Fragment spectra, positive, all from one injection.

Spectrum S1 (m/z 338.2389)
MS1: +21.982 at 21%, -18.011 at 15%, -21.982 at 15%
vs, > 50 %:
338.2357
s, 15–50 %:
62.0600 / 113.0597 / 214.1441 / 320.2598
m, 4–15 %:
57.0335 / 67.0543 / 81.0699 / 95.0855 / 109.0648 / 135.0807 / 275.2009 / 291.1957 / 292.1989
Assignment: Ion formula probably C20H33O4+. What was isolated is the M+1 isotope of that ion. Elutes at 4.4 min. Energy setting: 30.

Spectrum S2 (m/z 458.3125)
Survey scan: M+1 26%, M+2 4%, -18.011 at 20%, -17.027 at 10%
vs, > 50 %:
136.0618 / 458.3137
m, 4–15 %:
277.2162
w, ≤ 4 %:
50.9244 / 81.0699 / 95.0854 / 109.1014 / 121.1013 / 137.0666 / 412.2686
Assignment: By mass alone: 136.0618 C5H6N5+. Often a marker: 136.0618 (protonated adenine); isomers are possible. Candidate ion formulas, none certain: C25H40N5O3+ 0.37. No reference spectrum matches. Elutes at 4.4 min. Energy setting: 30.

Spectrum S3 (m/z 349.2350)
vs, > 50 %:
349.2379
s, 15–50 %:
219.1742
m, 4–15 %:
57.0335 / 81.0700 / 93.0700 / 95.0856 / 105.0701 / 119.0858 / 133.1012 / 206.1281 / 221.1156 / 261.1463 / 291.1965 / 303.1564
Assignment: By mass alone: 133.1012 C10H13+, 119.0858 C9H11+, 105.0701 C8H9+, 95.0856 C7H11+, 93.0700 C7H9+, 81.0700 C6H9+, 57.0335 C3H5O+. No formula scored well. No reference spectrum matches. The spectrum may be mixed. Elutes at 4.2 min. Energy setting: 30.

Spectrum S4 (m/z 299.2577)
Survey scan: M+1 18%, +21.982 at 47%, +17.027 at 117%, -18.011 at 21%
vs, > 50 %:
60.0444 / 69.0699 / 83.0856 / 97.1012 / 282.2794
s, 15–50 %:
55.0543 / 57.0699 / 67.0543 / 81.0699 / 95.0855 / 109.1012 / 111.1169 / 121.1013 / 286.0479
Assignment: Ion formula C18H35O3+; adduct and structure open. Elutes at 4.3 min. Energy setting: 30.
Peaks:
  m/z 55.0543 C4H7+
  m/z 57.0699 C4H9+
  m/z 67.0543 C5H7+
  m/z 69.0699 C5H9+
  m/z 81.0699 C6H9+
  m/z 83.0856 C6H11+
  m/z 95.0855 C7H11+
  m/z 97.1012 C7H13+
  m/z 109.1012 C8H13+
  m/z 111.1169 C8H15+
  m/z 121.1013 C9H13+

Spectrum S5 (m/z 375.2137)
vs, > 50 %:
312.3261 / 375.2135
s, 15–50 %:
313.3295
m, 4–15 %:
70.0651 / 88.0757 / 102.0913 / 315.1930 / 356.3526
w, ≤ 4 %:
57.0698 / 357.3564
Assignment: Ion formula probably C20H32NaO5+. This scan alone may not settle the call. The spectrum may be mixed. Elutes at 4.2 min. Energy setting: 30.

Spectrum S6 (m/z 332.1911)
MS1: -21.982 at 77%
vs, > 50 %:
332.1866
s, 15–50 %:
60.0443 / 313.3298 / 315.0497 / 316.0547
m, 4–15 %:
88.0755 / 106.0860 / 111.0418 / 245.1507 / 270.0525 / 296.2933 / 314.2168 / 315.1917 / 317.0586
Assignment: By mass alone: 106.0860 C4H12NO2+, 88.0755 C4H10NO+, 60.0443 C2H6NO+. No formula scored well. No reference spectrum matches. Elutes at 4.3 min. Energy setting: 30.

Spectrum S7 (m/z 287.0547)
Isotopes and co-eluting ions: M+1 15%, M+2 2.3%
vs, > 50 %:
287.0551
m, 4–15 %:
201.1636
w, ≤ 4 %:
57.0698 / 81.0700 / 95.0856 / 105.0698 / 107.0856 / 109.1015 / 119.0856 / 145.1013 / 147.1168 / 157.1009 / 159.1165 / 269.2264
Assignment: By mass alone: 81.0700 C6H9+, 57.0698 C4H9+. No formula scored well. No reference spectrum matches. Elutes at 4.3 min. Energy setting: 30.

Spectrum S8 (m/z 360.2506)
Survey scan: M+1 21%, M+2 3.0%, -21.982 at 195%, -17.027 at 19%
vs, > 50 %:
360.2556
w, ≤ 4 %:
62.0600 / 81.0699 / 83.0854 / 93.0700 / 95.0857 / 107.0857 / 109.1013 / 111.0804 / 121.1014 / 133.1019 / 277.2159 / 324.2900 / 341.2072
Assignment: By mass alone: 121.1014 C9H13+, 111.0804 C7H11O+, 109.1013 C8H13+, 107.0857 C8H11+, 95.0857 C7H11+, 93.0700 C7H9+, 83.0854 C6H11+, 81.0699 C6H9+, 62.0600 C2H8NO+. No formula scored well. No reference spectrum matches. Elutes at 4.3 min. Energy setting: 30.

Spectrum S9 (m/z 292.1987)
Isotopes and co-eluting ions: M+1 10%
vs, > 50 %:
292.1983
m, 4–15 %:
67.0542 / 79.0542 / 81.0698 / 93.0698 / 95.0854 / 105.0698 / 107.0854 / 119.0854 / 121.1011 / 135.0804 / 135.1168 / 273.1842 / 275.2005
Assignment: Ion formula probably C18H27O3+. What was isolated is the M+1 isotope of that ion. Elutes at 4.3 min. Energy setting: 30.

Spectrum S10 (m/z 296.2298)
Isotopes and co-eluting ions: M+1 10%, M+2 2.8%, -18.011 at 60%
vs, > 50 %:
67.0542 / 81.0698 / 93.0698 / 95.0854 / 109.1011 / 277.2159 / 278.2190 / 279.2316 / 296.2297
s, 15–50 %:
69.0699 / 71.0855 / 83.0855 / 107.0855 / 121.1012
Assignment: Ion formula C18H31O3+; adduct and structure open. What was isolated is the M+1 isotope of that ion. Elutes at 4.3 min. Energy setting: 30.

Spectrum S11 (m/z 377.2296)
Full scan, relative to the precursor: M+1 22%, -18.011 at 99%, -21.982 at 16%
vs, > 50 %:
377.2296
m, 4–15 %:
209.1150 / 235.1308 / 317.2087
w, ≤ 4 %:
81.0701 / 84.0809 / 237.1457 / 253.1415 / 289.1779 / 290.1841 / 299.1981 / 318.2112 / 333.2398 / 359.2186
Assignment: Ion formula probably C20H34NaO5+. Elutes at 4.3 min. Energy setting: 30.
Peaks:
  m/z 81.0701 C6H9+
  m/z 209.1150 C10H18NaO3+
  m/z 235.1308 C12H20NaO3+
  m/z 237.1457 C12H22NaO3+
  m/z 253.1415 C12H22NaO4+
  m/z 289.1779 C16H26NaO3+
  m/z 299.1981 C18H28NaO2+
  m/z 317.2087 C18H30NaO3+
  m/z 333.2398 C19H34NaO3+
  m/z 359.2186 C20H32NaO4+
  m/z 377.2296 precursor

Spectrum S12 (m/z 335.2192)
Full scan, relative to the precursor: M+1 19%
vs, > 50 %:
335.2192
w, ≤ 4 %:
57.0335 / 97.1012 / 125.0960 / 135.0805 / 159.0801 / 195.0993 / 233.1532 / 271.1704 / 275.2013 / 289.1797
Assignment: Ion formula C18H32NaO4+; adduct and structure open. This ion alone may not settle the call. Elutes at 4.3 min. Energy setting: 30.
Peaks:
  m/z 57.0335 C3H5O+
  m/z 97.1012 C7H13+
  m/z 125.0960 C8H13O+
  m/z 135.0805 C9H11O+
  m/z 159.0801 C11H11O+
  m/z 195.0993 C9H16NaO3+
  m/z 233.1532 C15H21O2+
  m/z 275.2013 C18H27O2+
  m/z 335.2192 precursor

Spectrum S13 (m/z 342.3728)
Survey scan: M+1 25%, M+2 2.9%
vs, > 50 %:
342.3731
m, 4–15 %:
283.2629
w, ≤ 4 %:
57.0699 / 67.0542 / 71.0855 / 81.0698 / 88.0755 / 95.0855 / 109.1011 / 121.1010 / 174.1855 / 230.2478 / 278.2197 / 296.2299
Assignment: By mass alone: 174.1855 C10H24NO+, 121.1010 C9H13+, 109.1011 C8H13+, 95.0855 C7H11+, 88.0755 C4H10NO+, 81.0698 C6H9+, 71.0855 C5H11+, 67.0542 C5H7+, 57.0699 C4H9+. No formula scored well. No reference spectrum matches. Elutes at 4.3 min. Energy setting: 30.

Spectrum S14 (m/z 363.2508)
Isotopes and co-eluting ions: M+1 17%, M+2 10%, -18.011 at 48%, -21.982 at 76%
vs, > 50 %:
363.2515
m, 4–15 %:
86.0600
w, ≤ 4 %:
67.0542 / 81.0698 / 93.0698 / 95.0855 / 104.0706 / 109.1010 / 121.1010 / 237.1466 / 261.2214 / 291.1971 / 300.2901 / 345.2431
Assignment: Ion formula C20H36NaO4+; adduct and structure open. This ion alone may not settle the call. Elutes at 4.3 min. Energy setting: 30.

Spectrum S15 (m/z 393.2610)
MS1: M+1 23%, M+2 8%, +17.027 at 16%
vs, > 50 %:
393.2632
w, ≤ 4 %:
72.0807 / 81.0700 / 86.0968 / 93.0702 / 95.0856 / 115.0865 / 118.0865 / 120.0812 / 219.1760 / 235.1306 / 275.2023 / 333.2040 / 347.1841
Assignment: By mass alone: 120.0812 C8H10N+, 118.0865 C5H12NO2+, 115.0865 C5H11N2O+, 95.0856 C7H11+, 93.0702 C7H9+, 86.0968 C5H12N+, 81.0700 C6H9+, 72.0807 C4H10N+. Often a marker: 120.0812 (phenylalanine immonium), 86.0968 (leucine or isoleucine immonium); isomers are possible. No formula scored well. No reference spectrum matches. Elutes at 4.3 min. Energy setting: 30.

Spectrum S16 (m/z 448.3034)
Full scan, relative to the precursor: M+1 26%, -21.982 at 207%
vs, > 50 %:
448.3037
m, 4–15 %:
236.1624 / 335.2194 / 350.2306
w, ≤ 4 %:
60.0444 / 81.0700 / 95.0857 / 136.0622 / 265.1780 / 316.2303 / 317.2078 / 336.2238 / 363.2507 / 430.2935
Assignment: Losses from the precursor: H2O to 430.2935. By mass alone: 95.0857 C7H11+, 81.0700 C6H9+, 60.0444 C2H6NO+. Candidate ion formulas, none certain: C24H43NNaO5+ 0.34. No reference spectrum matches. Elutes at 4.4 min. Energy setting: 30.

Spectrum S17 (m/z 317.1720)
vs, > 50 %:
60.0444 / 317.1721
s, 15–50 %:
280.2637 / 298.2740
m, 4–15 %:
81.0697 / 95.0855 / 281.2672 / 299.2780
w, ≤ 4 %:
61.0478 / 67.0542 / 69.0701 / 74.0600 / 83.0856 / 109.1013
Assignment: Ion formula C17H26NaO4+; adduct and structure open. This ion alone may not settle the call. The spectrum may be mixed. Elutes at 4.3 min. Energy setting: 30.

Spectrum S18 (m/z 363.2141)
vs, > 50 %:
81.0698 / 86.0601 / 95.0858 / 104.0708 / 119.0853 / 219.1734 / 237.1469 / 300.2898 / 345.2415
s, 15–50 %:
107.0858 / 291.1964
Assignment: Ion formula probably C19H32NaO5+. This ion alone may not settle the call. The spectrum may be mixed. Elutes at 4.4 min. Energy setting: 30.
Peaks:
  m/z 81.0698 C6H9+
  m/z 95.0858 C7H11+
  m/z 107.0858 C8H11+
  m/z 119.0853 C9H11+
  m/z 219.1734 C15H23O+
  m/z 237.1469 C12H22NaO3+

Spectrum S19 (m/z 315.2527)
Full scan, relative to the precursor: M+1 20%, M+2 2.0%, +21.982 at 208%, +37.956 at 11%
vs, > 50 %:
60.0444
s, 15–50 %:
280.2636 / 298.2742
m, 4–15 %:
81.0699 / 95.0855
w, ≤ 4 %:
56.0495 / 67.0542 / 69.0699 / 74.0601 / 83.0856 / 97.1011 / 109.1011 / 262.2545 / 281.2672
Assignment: Ion formula probably C18H35O4+. This ion alone may not settle the call. Much of the strong signal is not assigned to this ion. Elutes at 4.3 min. Energy setting: 30.

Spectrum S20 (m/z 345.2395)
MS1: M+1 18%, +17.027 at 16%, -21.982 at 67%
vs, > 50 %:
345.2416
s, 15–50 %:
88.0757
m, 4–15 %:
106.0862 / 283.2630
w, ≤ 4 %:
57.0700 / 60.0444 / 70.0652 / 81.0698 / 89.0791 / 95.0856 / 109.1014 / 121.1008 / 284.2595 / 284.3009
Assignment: By mass alone: 106.0862 C4H12NO2+, 95.0856 C7H11+, 88.0757 C4H10NO+, 70.0652 C4H8N+, 60.0444 C2H6NO+. No formula scored well. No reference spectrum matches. Elutes at 4.3 min. Energy setting: 30.

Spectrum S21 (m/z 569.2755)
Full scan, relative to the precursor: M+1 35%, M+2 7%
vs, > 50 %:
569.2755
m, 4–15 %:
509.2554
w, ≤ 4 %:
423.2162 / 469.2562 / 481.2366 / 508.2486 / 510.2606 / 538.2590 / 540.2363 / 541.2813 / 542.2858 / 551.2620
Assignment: Likely formula C33H36N4O5 ([M+H]+, ion C33H37N4O5+). Likely class: Tetrapyrroles and derivatives. Elutes at 4.3 min. Energy setting: 30.
Peaks:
  m/z 423.2162 C26H31O5+
  m/z 509.2554 C31H33N4O3+
  m/z 538.2590 C32H34N4O4+•
  m/z 541.2813 C32H37N4O4+
  m/z 569.2755 precursor
Possible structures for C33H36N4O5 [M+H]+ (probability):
  C=CC1C2=Cc3[nH]c(c(CCC(=O)O)c3C)C=c3[nH]c(c(C)c3CCC(=O)O)=Cc3[nH]c(c(=CO)c3C)=CC(=C1C)N2 (0.36)
  C=Cc1c2[nH]c(c1C)C=c1[nH]c(c(CCC(=O)O)c1C)=Cc1[nH]c(c(C)c1CCC(=O)O)C=c1[nH]c(c(C)c1CO)=C2 (0.09)
  none of these (0.55)

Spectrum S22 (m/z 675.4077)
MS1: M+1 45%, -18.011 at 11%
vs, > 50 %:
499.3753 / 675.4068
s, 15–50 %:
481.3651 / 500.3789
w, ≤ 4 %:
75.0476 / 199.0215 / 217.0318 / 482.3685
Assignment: Likely formula C36H60O10 ([M+Na]+, ion C36H60NaO10+). Elutes at 4.2 min. Energy setting: 30.
Peaks:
  m/z 481.3651 C30H50NaO3+
  m/z 499.3753 C30H52NaO4+
  m/z 675.4068 precursor

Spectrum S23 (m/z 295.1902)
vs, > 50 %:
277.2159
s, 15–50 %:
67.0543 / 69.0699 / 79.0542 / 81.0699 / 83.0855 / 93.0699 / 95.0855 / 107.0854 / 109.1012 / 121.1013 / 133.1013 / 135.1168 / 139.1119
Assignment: Ion formula C17H27O4+; adduct and structure open. The spectrum may be mixed. Elutes at 4.3 min. Energy setting: 30.
Peaks:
  m/z 67.0543 C5H7+
  m/z 69.0699 C5H9+
  m/z 79.0542 C6H7+
  m/z 81.0699 C6H9+
  m/z 83.0855 C6H11+
  m/z 93.0699 C7H9+
  m/z 95.0855 C7H11+
  m/z 107.0854 C8H11+
  m/z 109.1012 C8H13+
  m/z 121.1013 C9H13+
  m/z 133.1013 C10H13+
  m/z 135.1168 C10H15+
  m/z 139.1119 C9H15O+

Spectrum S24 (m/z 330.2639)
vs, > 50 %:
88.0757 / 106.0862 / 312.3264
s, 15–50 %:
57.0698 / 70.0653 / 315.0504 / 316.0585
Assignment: Ion formula probably C18H36NO4+. The spectrum may be mixed. Elutes at 4.2 min. Energy setting: 30.
Peaks:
  m/z 57.0698 C4H9+

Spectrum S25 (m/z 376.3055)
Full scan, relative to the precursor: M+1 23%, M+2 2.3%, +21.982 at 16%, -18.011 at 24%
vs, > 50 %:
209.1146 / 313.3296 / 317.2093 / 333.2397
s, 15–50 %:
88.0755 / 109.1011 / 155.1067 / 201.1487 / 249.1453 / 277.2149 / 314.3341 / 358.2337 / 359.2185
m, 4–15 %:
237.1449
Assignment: Ion formula C20H42NO5+; adduct and structure open. This ion alone may not settle the call. Elutes at 4.3 min. Energy setting: 30.

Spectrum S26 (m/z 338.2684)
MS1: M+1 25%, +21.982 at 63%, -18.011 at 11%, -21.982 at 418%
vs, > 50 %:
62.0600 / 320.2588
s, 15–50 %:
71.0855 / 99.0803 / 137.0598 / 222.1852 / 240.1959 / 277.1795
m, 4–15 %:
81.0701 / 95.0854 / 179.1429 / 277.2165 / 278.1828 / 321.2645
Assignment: Likely the lipid NAE 18:3;O (C20H35NO3, [M+H]+). Elutes at 4.3 min. Energy setting: 30.
Peaks:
  m/z 62.0600 C2H8NO+
  m/z 71.0855 C5H11+
  m/z 81.0701 C6H9+
  m/z 95.0854 C7H11+
  m/z 99.0803 C6H11O+
  m/z 137.0598 C8H9O2+
  m/z 179.1429 C12H19O+
  m/z 222.1852 C14H24NO+
  m/z 240.1959 C14H26NO2+
  m/z 277.2165 C18H29O2+
  m/z 320.2588 C20H34NO2+

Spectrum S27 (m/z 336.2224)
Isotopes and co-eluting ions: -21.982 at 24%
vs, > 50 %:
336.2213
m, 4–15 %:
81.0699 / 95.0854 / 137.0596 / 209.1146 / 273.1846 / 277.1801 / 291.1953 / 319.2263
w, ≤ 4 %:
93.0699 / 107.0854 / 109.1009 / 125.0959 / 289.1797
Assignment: By mass alone: 125.0959 C8H13O+, 109.1009 C8H13+, 107.0854 C8H11+, 95.0854 C7H11+, 93.0699 C7H9+, 81.0699 C6H9+. No formula scored well. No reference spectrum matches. Elutes at 4.3 min. Energy setting: 30.

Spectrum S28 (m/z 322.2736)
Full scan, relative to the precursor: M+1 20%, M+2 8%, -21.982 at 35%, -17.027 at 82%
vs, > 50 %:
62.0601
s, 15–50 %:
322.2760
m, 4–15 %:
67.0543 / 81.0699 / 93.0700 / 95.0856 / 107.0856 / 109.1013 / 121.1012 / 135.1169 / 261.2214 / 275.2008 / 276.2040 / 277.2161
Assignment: Tentatively the lipid NAE 18:3 (C20H35NO2, [M+H]+). Elutes at 4.3 min. Energy setting: 30.
Peaks:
  m/z 62.0601 C2H8NO+
  m/z 67.0543 C5H7+
  m/z 81.0699 C6H9+
  m/z 93.0700 C7H9+
  m/z 95.0856 C7H11+
  m/z 107.0856 C8H11+
  m/z 109.1013 C8H13+
  m/z 121.1012 C9H13+
  m/z 135.1169 C10H15+
  m/z 261.2214 C18H29O+
  m/z 277.2161 C18H29O2+
  m/z 322.2760 precursor

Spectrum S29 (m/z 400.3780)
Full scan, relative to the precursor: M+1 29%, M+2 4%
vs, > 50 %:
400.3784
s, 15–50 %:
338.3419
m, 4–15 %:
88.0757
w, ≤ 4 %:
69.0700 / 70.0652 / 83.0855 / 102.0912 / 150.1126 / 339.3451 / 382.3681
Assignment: Tentatively CCCCCCCCC=CCCCCCCCCN(CCO)CCOCCO or a related isomer (C24H49NO3, [M+H]+). Elutes at 4.3 min. Energy setting: 30.
Peaks:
  m/z 88.0757 C4H10NO+
  m/z 102.0912 C5H12NO+
  m/z 338.3419 C22H44NO+
  m/z 382.3681 C24H48NO2+
  m/z 400.3784 precursor
Possible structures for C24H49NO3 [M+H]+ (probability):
  CCCCCCCCC=CCCCCCCCCN(CCO)CCOCCO (0.70)
  none of these (0.30)

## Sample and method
Sample origin: Medicago sativa (alfalfa silage)
MS platform: Thermo Orbitrap Exploris 120
Run details: treatment: Lactiplantibacillus plantarum BX62 inoculation; material: alfalfa silage; method: positive mode; chromatography: Reversed phase; Phenomenex Kinetex HILIC (50 x 2.1 mm, 2.6 μm); factor: BX62 inoculation; sample source: BX62 Silage
Study: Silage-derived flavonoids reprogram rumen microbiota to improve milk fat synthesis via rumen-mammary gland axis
